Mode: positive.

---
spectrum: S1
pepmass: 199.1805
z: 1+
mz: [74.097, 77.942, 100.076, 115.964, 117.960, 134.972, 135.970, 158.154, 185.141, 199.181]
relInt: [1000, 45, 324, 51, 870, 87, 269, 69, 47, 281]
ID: Ion C11H23N2O+, likely [M+H]+ of C11H22N2O; structure open. Class: Organic carbonic acids and derivatives. Eluted at 7.6 min.
Annotated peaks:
- 74.097: C4H12N+
- 100.076: C5H10NO+ (C6H13N lost)
- 158.154: C9H20NO+ (C2H3N lost)
- 199.181: C11H23N2O+ (precursor)
Ranked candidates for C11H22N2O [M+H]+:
- 3-cyclohexyl-1,1-diethylurea, CCN(CC)C(=O)NC1CCCCC1: 0.49
- other: 0.51

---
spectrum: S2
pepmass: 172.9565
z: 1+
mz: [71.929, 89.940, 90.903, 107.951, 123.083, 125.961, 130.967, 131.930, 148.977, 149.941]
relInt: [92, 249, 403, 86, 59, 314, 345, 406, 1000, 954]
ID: Reads as inorganic or metal-containing ion. Eluted at 7.7 min.

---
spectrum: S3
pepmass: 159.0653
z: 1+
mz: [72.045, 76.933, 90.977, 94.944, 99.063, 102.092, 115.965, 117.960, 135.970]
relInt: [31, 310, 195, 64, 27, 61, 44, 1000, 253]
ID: Reads as inorganic or metal-containing ion. Eluted at 7.7 min.

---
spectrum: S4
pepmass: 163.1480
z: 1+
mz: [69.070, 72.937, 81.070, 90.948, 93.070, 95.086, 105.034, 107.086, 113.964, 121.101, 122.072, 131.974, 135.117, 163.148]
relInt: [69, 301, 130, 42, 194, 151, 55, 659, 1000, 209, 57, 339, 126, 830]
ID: Tentative composition C12H19+. Eluted at 7.7 min.

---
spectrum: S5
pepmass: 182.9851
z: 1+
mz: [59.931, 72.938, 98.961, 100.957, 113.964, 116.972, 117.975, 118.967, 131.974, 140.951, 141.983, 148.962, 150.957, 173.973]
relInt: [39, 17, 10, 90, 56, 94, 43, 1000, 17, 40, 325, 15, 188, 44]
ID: Reads as inorganic or metal-containing ion. Eluted at 7.7 min.

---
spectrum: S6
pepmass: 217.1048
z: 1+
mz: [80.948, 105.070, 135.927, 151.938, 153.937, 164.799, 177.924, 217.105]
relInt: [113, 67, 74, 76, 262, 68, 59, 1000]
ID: Reads as inorganic or metal-containing ion. Eluted at 7.6 min.

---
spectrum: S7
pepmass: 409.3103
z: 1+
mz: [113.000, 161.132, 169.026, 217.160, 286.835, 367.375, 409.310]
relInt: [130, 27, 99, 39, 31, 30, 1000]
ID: Tentative composition C28H41O2+. A better scan would help confirm this. Eluted at 7.6 min.

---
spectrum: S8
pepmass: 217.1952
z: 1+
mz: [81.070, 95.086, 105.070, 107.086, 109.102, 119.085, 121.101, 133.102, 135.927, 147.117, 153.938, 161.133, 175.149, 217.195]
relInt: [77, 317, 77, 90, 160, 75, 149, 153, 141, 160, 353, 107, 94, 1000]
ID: The ion is C16H25+. Eluted at 7.7 min.
Annotated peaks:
- 81.070: C6H9+
- 95.086: C7H11+
- 105.070: C8H9+
- 107.086: C8H11+
- 109.102: C8H13+
- 119.085: C9H11+ (C7H14 lost)
- 121.101: C9H13+ (C7H12 lost)
- 133.102: C10H13+ (C6H12 lost)
- 147.117: C11H15+ (C5H10 lost)
- 161.133: C12H17+ (C4H8 lost)
- 217.195: C16H25+ (precursor)

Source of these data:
Organism or sample type: Rattus
Mass spectrometer: Q Exactive
Study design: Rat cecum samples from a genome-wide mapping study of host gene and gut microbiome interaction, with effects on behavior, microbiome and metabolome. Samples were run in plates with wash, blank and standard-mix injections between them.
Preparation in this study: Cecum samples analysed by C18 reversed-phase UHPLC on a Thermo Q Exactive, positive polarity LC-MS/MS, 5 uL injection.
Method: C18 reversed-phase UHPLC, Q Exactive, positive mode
Material: cecum
Dataset: SEED - Rat Cecum
Accession: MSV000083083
